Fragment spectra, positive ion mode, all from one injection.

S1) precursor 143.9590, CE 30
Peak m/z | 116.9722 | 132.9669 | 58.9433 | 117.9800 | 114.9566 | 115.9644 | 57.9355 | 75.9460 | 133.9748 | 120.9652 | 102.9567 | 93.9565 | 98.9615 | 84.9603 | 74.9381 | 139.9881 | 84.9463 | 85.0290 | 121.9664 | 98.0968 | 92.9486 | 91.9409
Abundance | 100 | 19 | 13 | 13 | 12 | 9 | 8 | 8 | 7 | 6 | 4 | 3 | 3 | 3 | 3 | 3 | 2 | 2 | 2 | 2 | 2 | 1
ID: Reads as inorganic or metal-containing ion. Confidence 0.80.

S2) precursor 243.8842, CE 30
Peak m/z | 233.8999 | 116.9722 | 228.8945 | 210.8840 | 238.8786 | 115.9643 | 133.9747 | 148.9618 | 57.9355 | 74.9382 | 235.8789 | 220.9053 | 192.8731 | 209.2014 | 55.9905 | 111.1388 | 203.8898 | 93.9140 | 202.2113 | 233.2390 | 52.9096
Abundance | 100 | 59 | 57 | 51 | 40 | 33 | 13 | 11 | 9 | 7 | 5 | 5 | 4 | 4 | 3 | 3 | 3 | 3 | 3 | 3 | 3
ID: Reads as inorganic or metal-containing ion. Confidence 0.80.

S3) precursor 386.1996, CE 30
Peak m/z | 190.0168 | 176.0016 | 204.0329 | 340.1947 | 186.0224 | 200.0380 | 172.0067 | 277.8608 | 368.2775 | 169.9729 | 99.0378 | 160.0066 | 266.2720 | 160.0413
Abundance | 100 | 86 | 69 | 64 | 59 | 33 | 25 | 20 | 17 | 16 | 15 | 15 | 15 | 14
ion | C6H8NO4S+ loss of C13H24O | C5H6NO4S+ | C7H10NO4S+ loss of C12H22O | C18H30NO3S+ loss of CH2O2 | C7H8NO3S+ | C8H10NO3S+ loss of C11H22O2 | C6H6NO3S+ | - | - | - | - | C5H6NO3S+ | - | -
ID: Ion C19H32NO5S+, likely [M+H]+ of C19H31NO5S; structure open. Confidence 0.71.

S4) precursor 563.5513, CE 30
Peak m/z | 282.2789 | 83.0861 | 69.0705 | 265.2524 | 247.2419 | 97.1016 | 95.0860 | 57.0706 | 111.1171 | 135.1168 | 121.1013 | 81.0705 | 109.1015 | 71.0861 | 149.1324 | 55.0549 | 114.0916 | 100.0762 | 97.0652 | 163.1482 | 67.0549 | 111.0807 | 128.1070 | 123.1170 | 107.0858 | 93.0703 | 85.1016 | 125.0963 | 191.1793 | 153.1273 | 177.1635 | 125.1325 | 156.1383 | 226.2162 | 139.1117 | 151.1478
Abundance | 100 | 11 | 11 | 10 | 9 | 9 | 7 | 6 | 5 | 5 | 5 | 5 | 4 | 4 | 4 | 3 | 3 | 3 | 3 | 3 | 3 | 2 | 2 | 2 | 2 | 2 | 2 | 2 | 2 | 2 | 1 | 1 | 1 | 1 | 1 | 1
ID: The ion is C36H71N2O2+.

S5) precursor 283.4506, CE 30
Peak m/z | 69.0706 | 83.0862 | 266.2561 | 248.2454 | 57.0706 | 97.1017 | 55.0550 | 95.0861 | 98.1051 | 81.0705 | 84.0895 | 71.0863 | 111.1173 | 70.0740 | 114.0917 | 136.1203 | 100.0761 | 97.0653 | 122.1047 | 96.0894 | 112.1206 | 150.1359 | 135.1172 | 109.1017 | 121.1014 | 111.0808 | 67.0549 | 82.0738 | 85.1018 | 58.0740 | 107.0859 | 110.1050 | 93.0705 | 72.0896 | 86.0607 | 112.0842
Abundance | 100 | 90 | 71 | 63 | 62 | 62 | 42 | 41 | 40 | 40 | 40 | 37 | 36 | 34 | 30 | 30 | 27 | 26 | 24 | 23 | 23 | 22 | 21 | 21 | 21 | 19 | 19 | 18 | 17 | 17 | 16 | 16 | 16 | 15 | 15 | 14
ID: Low-mass fragments fit 83.0862 C6H11+, 81.0705 C6H9+, 67.0549 C5H7+.

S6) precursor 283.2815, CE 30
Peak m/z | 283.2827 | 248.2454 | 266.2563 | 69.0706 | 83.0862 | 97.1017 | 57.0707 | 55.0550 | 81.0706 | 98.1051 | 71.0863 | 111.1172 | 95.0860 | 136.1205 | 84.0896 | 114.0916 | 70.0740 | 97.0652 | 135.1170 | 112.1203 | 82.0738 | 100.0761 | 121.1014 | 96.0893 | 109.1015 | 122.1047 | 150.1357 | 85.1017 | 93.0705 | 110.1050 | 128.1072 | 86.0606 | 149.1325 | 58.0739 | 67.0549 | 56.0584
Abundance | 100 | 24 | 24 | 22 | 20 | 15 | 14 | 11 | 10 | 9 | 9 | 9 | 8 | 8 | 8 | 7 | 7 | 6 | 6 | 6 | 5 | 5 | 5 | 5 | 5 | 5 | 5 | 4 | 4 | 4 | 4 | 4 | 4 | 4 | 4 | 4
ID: Losses from the precursor: NH3 to 266.2563, H2O + NH3 to 248.2454. Low-mass fragments fit 83.0862 C6H11+, 81.0706 C6H9+, 67.0549 C5H7+.

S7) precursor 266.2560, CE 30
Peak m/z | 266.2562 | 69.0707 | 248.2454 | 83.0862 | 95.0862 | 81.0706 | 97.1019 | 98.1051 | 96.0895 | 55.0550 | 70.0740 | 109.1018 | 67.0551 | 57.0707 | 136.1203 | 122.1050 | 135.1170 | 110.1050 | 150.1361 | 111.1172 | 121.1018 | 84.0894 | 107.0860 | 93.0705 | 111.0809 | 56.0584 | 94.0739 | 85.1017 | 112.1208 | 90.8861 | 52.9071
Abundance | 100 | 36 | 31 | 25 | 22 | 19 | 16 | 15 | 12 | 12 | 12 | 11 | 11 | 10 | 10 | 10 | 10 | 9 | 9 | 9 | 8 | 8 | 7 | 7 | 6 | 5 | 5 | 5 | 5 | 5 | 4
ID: Losses from the precursor: H2O to 248.2454. Low-mass fragments fit 85.1017 C6H13+.

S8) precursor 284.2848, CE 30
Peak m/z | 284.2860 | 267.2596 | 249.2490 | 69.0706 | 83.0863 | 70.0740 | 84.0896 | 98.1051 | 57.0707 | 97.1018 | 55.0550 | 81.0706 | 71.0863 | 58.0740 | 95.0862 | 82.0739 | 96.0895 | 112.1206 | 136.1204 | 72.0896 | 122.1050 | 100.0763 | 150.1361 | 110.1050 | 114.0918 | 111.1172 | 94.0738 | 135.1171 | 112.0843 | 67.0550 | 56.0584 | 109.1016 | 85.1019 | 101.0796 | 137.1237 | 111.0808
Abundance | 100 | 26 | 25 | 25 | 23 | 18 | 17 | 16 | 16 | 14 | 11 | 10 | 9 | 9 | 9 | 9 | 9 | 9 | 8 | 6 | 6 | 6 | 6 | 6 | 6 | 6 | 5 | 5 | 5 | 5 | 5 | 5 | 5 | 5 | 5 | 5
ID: Losses from the precursor: NH3 to 267.2596, H2O + NH3 to 249.2490. Low-mass fragments fit 83.0863 C6H11+, 81.0706 C6H9+.

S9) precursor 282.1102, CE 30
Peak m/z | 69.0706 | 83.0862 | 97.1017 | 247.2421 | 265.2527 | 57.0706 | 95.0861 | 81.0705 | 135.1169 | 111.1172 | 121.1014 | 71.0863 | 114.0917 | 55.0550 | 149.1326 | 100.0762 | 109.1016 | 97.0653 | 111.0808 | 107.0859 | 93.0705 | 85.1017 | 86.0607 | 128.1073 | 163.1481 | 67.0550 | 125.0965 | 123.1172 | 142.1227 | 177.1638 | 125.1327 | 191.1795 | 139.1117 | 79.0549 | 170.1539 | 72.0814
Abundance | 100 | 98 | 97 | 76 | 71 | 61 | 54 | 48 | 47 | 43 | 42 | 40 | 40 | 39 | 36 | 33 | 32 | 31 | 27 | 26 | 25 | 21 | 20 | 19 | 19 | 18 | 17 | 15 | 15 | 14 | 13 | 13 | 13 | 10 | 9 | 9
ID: Low-mass fragments fit 142.1227 C8H16NO+, 135.1169 C10H15+, 128.1073 C7H14NO+, 125.1327 C9H17+, 125.0965 C8H13O+, 123.1172 C9H15+, 121.1014 C9H13+, 114.0917 C6H12NO+, 111.1172 C8H15+, 111.0808 C7H11O+, 109.1016 C8H13+, 107.0859 C8H11+, 100.0762 C5H10NO+, 97.1017 C7H13+, 97.0653 C6H9O+, 95.0861 C7H11+, 93.0705 C7H9+, 86.0607 C4H8NO+, 85.1017 C6H13+, 83.0862 C6H11+, 81.0705 C6H9+, 79.0549 C6H7+, 72.0814 C4H10N+.

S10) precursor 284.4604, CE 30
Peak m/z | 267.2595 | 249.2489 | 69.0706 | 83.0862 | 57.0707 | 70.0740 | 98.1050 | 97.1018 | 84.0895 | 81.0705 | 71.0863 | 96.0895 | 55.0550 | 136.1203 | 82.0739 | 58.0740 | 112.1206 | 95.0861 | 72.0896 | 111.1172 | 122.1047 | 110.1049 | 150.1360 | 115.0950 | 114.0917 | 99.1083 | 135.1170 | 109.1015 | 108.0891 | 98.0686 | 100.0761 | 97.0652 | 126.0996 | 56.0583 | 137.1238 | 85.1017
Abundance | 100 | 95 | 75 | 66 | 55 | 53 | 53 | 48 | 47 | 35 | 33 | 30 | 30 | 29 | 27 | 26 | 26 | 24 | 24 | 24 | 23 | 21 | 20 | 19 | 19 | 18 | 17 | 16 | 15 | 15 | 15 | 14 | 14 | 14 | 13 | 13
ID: Low-mass fragments fit 83.0862 C6H11+, 81.0705 C6H9+.

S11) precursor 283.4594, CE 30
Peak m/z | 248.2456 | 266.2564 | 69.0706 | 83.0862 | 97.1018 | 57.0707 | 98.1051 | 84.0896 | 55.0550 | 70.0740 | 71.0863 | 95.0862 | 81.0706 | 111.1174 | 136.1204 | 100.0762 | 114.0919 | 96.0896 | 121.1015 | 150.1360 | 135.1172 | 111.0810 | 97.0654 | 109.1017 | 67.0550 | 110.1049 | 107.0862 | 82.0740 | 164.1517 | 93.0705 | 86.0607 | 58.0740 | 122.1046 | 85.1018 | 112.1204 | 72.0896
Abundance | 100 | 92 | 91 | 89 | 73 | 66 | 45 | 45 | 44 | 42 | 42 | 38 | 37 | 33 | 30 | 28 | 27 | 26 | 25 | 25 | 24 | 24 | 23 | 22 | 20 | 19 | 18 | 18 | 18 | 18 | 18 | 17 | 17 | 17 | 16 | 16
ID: Low-mass fragments fit 83.0862 C6H11+, 81.0706 C6H9+.

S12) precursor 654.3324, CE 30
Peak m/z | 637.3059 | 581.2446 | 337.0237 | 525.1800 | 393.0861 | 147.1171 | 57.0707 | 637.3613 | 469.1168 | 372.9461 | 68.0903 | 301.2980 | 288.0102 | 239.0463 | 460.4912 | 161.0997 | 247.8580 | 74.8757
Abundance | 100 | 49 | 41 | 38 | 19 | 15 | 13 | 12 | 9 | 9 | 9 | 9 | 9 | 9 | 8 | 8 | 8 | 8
ion | C33H51O8P2+ loss of NH3 | C29H43O8P2+ loss of C4H11N | - | - | - | C11H15+ | C4H9+ | - | - | - | - | - | - | - | - | - | - | -
ID: [M+NH4]+ of C33H50O8P2; best candidate, uncertain: CC(C)(C)c1ccc(OP2(=O)OCC3(CO2)COP(=O)(Oc2ccc(C(C)(C)C)cc2C(C)(C)C)OC3)c(C(C)(C)C)c1. Confidence 0.63.
Structure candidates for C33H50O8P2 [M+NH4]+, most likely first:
CC(C)(C)c1ccc(OP2(=O)OCC3(CO2)COP(=O)(Oc2ccc(C(C)(C)C)cc2C(C)(C)C)OC3)c(C(C)(C)C)c1 (63%)
something else (37%)

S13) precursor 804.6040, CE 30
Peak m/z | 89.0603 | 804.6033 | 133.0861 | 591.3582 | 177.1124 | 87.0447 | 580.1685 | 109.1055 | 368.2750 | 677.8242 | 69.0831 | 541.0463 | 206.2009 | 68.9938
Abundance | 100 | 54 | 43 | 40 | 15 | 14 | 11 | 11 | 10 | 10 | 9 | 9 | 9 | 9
ion | C4H9O2+ | C40H86NO14+ (precursor) | C6H13O3+ | - | C8H17O4+ | C4H7O2+ | - | - | - | - | - | - | - | -
ID: Best ion formula, uncertain: C40H86NO14+. Confidence 0.50.
Structure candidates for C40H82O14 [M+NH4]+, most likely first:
CCCCCCCCCCCCCCOCCOCCOCCOCCOCCOCCOCCOCCOCCOCCOCCOCCOCCO (42%)
something else (58%)

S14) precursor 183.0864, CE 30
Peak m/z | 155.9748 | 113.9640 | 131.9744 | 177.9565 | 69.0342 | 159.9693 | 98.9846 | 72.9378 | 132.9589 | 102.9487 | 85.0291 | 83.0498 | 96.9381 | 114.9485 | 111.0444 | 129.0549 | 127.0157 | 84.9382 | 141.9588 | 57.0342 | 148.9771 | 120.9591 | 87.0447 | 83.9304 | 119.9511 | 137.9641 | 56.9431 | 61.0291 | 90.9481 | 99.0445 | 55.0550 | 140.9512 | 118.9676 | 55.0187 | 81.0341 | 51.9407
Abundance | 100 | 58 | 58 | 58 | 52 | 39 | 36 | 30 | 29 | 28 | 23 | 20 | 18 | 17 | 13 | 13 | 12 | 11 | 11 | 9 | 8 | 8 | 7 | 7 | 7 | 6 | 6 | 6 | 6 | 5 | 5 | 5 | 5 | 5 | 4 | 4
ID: The ion is C6H15O6+. Much of the strong signal is not assigned to this ion.

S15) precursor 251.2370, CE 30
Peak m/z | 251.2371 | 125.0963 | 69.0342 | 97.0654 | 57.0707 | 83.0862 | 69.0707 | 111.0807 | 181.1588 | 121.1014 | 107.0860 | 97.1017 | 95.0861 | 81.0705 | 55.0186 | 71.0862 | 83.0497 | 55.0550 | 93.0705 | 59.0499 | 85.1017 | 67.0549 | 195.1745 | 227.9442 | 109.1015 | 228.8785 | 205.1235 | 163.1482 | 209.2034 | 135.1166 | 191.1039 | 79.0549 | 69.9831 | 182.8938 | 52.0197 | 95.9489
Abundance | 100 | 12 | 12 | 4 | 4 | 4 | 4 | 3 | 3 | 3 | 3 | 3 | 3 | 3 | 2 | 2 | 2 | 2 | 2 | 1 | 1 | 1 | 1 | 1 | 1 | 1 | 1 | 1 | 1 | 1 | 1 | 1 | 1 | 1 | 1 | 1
ion | C17H31O+ (precursor) | C8H13O+ loss of C9H18 | C4H5O+ loss of C13H26 | C6H9O+ loss of C11H22 | C4H9+ loss of C13H22O | C6H11+ loss of C11H20O | C5H9+ loss of C12H22O | C7H11O+ loss of C10H20 | C12H21O+ loss of C5H10 | C9H13+ loss of C8H18O | C8H11+ loss of C9H20O | C7H13+ loss of C10H18O | C7H11+ loss of C10H20O | C6H9+ loss of C11H22O | C3H3O+ loss of C14H28 | C5H11+ loss of C12H20O | C5H7O+ loss of C12H24 | C4H7+ loss of C13H24O | C7H9+ loss of C10H22O | C3H7O+ loss of C14H24 | C6H13+ loss of C11H18O | C5H7+ loss of C12H24O | C13H23O+ loss of C4H8 | - | C8H13+ loss of C9H18O | - | - | C12H19+ loss of C5H12O | - | C10H15+ loss of C7H16O | - | C6H7+ loss of C11H24O | - | - | - | -
ID: Ion C17H31O+, likely [M+H]+ of C17H30O; structure open. Confidence 0.73.
Structure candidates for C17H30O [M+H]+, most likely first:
5,5-dimethyl-3-nonylcyclohex-2-en-1-one, CCCCCCCCCC1=CC(=O)CC(C)(C)C1 (45%)
something else (55%)

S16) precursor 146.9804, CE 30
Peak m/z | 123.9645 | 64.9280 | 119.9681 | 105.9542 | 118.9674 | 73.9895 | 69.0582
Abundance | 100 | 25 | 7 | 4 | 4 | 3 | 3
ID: Likely magnesium adduct ion: MgC2H4N2O2Cl+. Confidence 0.69.
